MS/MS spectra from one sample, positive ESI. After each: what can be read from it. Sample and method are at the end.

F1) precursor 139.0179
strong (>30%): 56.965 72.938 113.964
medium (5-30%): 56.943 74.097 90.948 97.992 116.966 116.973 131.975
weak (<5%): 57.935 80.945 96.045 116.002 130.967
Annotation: Likely inorganic or metal-containing ion. Retention 187 s.

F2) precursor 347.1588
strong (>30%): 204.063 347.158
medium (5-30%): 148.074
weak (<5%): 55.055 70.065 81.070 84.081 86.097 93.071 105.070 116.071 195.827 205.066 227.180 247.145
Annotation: Best ion formula, uncertain: C16H24N2NaO5+. This scan alone may not settle the call. Retention 187 s.
Annotated peaks: 347.158: precursor; 247.145: C14H19N2O2+; 204.063: C9H11NNaO3+; 148.074: C7H11NNaO+; 86.097: C5H12N+; 84.081: C5H10N+

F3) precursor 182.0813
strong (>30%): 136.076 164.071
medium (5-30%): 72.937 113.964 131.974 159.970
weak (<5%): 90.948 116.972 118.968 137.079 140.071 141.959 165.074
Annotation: C9H12NO3+; most likely C9H11NO3 as [M+H]+. No structure assigned. Retention 188 s.
Annotated peaks: 164.071: C9H10NO2+; 136.076: C8H10NO+

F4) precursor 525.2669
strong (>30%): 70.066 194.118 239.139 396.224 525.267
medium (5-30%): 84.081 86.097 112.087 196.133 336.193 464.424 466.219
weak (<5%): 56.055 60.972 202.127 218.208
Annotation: Ranked ion formulas (unconfirmed): C23H37N6O8+ (score 0.08, explains 83%). Precursor loses C5H7NO3 to 396.224. Low-mass fragments fit 112.087 C5H10N3+, 86.097 C5H12N+, 84.081 C5H10N+, 70.066 C4H8N+. Possible markers: 86.097 (leucine or isoleucine immonium), 70.066 (proline immonium). Retention 189 s.

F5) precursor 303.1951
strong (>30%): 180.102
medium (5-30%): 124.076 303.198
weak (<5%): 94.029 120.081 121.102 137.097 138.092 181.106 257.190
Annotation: Composition C19H27O3+; not identified further. This scan alone may not settle the call. Some main peaks are unassigned, so the spectrum may be mixed. Retention 189 s.

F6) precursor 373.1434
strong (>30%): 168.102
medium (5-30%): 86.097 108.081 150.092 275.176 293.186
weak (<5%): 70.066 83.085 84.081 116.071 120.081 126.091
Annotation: Ranked ion formulas (unconfirmed): C16H25N2O6S+ (score 0.20, explains 94%). Precursor loses SO3 to 293.186. Low-mass fragments fit 150.092 C9H12NO+, 108.081 C7H10N+, 86.097 C5H12N+. Retention 190 s.

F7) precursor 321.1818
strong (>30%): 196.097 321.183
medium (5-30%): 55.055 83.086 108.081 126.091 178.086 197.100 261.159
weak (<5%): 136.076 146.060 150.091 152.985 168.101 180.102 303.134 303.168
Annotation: Best ion formula, uncertain: C17H25N2O4+. Retention 190 s.
Annotated peaks: 321.183: precursor; 261.159: C15H21N2O2+; 196.097: C10H14NO3+; 178.086: C10H12NO2+; 146.060: C9H8NO+; 126.091: C7H12NO+; 108.081: C7H10N+; 83.086: C6H11+; 55.055: C4H7+

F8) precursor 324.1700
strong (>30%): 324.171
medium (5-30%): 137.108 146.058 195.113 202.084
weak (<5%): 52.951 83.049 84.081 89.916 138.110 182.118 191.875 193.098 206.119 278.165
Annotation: Best ion formula, uncertain: C19H22N3O2+. This scan alone may not settle the call. Retention 190 s.
Annotated peaks: 324.171: precursor; 278.165: C18H20N3+; 195.113: C10H15N2O2+; 193.098: C10H13N2O2+; 182.118: C10H16NO2+; 137.108: C8H13N2+; 84.081: C5H10N+; 83.049: C5H7O+
Structure candidates for C19H21N3O2 [M+H]+, most likely first: CC(O)C(CCc1cccc2ccccc12)n1cnc(C(N)=O)c1, p=0.12; something else, p=0.88

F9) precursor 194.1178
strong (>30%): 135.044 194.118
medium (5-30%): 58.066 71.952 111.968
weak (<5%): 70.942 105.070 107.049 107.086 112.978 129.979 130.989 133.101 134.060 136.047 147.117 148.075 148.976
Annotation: C11H16NO2+; most likely C11H16NO2 as [M]+. No structure assigned. Retention 191 s.
Annotated peaks: 194.118: precursor; 135.044: C8H7O2+; 107.049: C7H7O+; 58.066: C3H8N+
Structure candidates for C11H16NO2 [M]+, most likely first: (4-carboxyphenyl)methyl-trimethylazanium, C[N+](C)(C)Cc1ccc(C(=O)O)cc1, p=0.48; (3-carboxyphenyl)methyl-trimethylazanium, C[N+](C)(C)Cc1cccc(C(=O)O)c1, p=0.03; something else, p=0.49

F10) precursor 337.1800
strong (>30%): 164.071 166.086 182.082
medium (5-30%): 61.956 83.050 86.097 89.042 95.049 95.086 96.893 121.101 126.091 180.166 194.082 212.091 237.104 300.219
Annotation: Low-mass fragments fit 121.101 C9H13+, 95.086 C7H11+, 86.097 C5H12N+, 83.050 C5H7O+. Possible markers: 86.097 (leucine or isoleucine immonium). Retention 191 s.

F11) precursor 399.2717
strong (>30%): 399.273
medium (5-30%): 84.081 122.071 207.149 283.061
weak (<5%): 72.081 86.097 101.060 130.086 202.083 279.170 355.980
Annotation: Low-mass fragments fit 86.097 C5H12N+, 84.081 C5H10N+, 72.081 C4H10N+. Possible markers: 86.097 (leucine or isoleucine immonium), 84.081 (lysine or pipecolate immonium). Retention 192 s.

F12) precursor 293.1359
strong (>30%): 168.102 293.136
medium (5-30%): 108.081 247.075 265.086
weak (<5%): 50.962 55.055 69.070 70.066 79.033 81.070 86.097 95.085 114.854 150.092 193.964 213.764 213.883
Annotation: Low-mass fragments fit 150.092 C9H12NO+, 108.081 C7H10N+, 95.085 C7H11+, 86.097 C5H12N+, 81.070 C6H9+, 70.066 C4H8N+, 69.070 C5H9+, 55.055 C4H7+. Retention 193 s.

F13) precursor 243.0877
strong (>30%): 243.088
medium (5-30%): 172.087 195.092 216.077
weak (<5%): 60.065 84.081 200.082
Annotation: [M+H]+ of C12H10N4O2; probably lumichrome, Cc1cc2nc3[nH]c(=O)[nH]c(=O)c3nc2cc1C or a near isomer. Likely class: Pteridines and derivatives. Retention 194 s.
Annotated peaks: 243.088: precursor; 216.077: C11H10N3O2+; 200.082: C11H10N3O+; 172.087: C10H10N3+
Structure candidates for C12H10N4O2 [M+H]+, most likely first: lumichrome, Cc1cc2nc3[nH]c(=O)[nH]c(=O)c3nc2cc1C, p=0.21; something else, p=0.79

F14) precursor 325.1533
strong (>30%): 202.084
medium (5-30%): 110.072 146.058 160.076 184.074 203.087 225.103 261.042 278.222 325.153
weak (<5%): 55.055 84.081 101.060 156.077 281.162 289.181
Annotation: Best ion formula, uncertain: C17H22N2NaO3+. This scan alone may not settle the call. Retention 195 s.
Annotated peaks: 325.153: precursor; 225.103: C14H13N2O+; 202.084: C10H13NNaO2+; 184.074: C10H11NNaO+; 160.076: C10H10NO+; 146.058: C7H9NNaO+

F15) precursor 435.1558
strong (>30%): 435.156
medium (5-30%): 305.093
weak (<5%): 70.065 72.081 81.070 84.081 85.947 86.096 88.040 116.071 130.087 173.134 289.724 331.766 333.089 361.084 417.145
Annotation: C19H28N2NaO6S+; most likely C19H28N2O6S as [M+Na]+. No structure assigned. This scan alone may not settle the call. Retention 195 s.
Annotated peaks: 435.156: precursor; 417.145: C19H26N2NaO5S+; 361.084: C15H18N2NaO5S+; 333.089: C14H18N2NaO4S+; 305.093: C13H18N2NaO3S+; 130.087: C6H12NO2+; 116.071: C5H10NO2+; 88.040: C3H6NO2+; 86.096: C5H12N+; 84.081: C5H10N+; 81.070: C6H9+; 72.081: C4H10N+; 70.065: C4H8N+
Structure candidates for C19H28N2O6S [M+Na]+, most likely first: CC(C)(CO)C(O)C(=O)NCCC(=O)NCCSC(=O)C(O)c1ccccc1 (in silico), p=0.13; CC(C)(CO)C(O)C(=O)NCCC(=O)NCCSC(=O)Cc1ccc(O)cc1 (in silico), p=0.04; something else, p=0.83

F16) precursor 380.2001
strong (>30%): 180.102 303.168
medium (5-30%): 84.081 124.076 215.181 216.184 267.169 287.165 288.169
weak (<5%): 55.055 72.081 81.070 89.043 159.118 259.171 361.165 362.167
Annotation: Low-mass fragments fit 124.076 C7H10NO+, 84.081 C5H10N+. Retention 196 s.

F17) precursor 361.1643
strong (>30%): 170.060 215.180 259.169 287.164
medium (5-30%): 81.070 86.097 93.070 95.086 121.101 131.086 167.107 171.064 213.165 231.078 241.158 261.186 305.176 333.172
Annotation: C20H25O6+; most likely C20H24O6 as [M+H]+. No structure assigned. This scan alone may not settle the call. Retention 196 s.
Annotated peaks: 305.176: C18H25O4+; 287.164: C18H23O3+; 261.186: C17H25O2+; 259.169: C17H23O2+; 241.158: C17H21O+; 215.180: C16H23+; 213.165: C16H21+; 167.107: C10H15O2+; 131.086: C10H11+; 121.101: C9H13+; 95.086: C7H11+; 93.070: C7H9+; 81.070: C6H9+

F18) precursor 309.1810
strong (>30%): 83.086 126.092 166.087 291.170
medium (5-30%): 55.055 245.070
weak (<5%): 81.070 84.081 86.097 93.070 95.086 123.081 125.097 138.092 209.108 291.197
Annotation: Composition C19H26NaO2+; not identified further. This ion alone may not settle the call. Some main peaks are unassigned, so the spectrum may be mixed. Retention 197 s.

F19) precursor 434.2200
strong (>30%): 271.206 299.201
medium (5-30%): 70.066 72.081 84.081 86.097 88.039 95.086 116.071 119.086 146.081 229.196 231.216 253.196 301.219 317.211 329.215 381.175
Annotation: Ranked ion formulas (unconfirmed): C24H33KN3O2+ (score 0.75, explains 90%). Top candidate: [M+K]+ of C24H33N3O2. Under C24H33KN3O2+: fragments: 381.175 C24H26KN2+, 299.201 C20H27O2+, 271.206 C19H27O+, 253.196 C19H25+, 229.196 C17H25+, 119.086 C9H11+, 116.071 C5H10NO2+, 95.086 C7H11+, 88.039 C3H6NO2+, 86.097 C5H12N+, 84.081 C5H10N+, 72.081 C4H10N+, 70.066 C4H8N+. Retention 197 s.

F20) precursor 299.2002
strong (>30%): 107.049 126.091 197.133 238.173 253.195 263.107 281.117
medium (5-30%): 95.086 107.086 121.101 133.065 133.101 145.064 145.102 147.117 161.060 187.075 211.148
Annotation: Precursor loses CH2O2 to 253.195. Low-mass fragments fit 147.117 C11H15+, 145.102 C11H13+, 133.101 C10H13+, 121.101 C9H13+, 107.086 C8H11+, 95.086 C7H11+. Retention 198 s.

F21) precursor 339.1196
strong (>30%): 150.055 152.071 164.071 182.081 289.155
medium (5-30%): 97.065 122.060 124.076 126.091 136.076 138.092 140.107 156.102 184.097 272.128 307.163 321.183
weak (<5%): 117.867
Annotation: Low-mass fragments fit 140.107 C8H14NO+, 124.076 C7H10NO+. Retention 199 s.

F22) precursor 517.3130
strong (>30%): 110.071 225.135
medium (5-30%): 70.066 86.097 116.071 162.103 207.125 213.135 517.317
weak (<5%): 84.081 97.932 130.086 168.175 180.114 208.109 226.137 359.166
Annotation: Low-mass fragments fit 116.071 C5H10NO2+, 86.097 C5H12N+, 70.066 C4H8N+. Possible markers: 70.066 (proline immonium). Retention 199 s.

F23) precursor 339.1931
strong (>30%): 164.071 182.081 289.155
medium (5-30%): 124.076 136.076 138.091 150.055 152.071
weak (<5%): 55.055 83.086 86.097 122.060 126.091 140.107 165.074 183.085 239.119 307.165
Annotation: Composition C20H28NaO3+; not identified further. This ion alone may not settle the call. Some main peaks are unassigned, so the spectrum may be mixed. Retention 199 s.

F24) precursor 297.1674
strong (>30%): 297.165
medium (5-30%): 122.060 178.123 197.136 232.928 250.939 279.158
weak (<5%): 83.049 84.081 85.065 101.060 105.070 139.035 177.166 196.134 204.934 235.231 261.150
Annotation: Precursor loses H2O to 279.158. Low-mass fragments fit 122.060 C7H8NO+, 105.070 C8H9+, 85.065 C5H9O+, 84.081 C5H10N+, 83.049 C5H7O+. Possible markers: 84.081 (lysine or pipecolate immonium). Retention 200 s.

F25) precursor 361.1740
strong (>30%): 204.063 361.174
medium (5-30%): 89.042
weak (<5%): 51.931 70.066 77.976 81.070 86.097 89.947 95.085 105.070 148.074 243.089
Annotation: Best ion formula, uncertain: C17H26N2NaO5+. This scan alone may not settle the call. Retention 201 s.
Annotated peaks: 361.174: precursor; 204.063: C9H11NNaO3+; 148.074: C7H11NNaO+; 70.066: C4H8N+

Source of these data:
Organism: Rattus norvegicus
Acquired on: Q Exactive
Preparation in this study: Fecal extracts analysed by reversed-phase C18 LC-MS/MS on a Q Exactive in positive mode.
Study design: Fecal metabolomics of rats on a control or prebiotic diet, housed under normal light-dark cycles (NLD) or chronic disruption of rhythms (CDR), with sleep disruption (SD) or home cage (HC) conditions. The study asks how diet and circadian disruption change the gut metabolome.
Sample: treatment: control diet; material: feces
Title: ONR Primary - Rat - fecal
Tags: ONR, Stool, metabolomics, sleep, GNPS
MassIVE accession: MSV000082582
